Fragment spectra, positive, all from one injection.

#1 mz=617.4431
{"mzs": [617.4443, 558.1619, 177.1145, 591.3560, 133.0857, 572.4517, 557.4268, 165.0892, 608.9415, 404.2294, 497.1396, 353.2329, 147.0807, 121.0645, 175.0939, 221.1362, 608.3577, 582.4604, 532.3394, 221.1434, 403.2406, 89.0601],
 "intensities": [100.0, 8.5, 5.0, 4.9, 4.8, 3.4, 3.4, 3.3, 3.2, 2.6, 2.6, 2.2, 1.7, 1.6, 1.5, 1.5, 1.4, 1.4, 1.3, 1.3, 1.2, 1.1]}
Neutral losses: C2H4O2 to 557.4268. Fragments with one fitting formula: 89.0601 C4H9O2+. Observed at 129 s.

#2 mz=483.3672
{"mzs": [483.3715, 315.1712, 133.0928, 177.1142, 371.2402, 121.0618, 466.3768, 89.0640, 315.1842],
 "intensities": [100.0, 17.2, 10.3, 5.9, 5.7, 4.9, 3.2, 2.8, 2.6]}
The ion is C28H51O6+. Another ion of the same compound would help confirm this. Observed at 131 s.

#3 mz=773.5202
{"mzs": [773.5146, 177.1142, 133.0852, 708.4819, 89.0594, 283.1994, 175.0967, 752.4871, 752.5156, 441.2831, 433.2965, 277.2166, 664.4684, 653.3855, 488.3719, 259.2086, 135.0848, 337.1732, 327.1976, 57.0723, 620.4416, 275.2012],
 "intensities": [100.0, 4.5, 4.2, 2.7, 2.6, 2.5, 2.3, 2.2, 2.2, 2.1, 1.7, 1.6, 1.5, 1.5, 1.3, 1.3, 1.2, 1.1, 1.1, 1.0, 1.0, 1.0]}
Fragments with one fitting formula: 89.0594 C4H9O2+. Commonly read as 89.0594 (polyethylene glycol unit), though other structures fit. Observed at 132 s.

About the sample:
Organism or sample type: Rattus norvegicus
Material: isolated skeletal muscle mitochondria (gastrocnemius)
Strain: low capacity runner (LCR)
Method: positive mode
Treatment: rest (no exercise)
Title: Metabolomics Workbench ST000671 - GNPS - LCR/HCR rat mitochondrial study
Keywords: Metabolomics Workbench, ST000671, MS analysis
Accession: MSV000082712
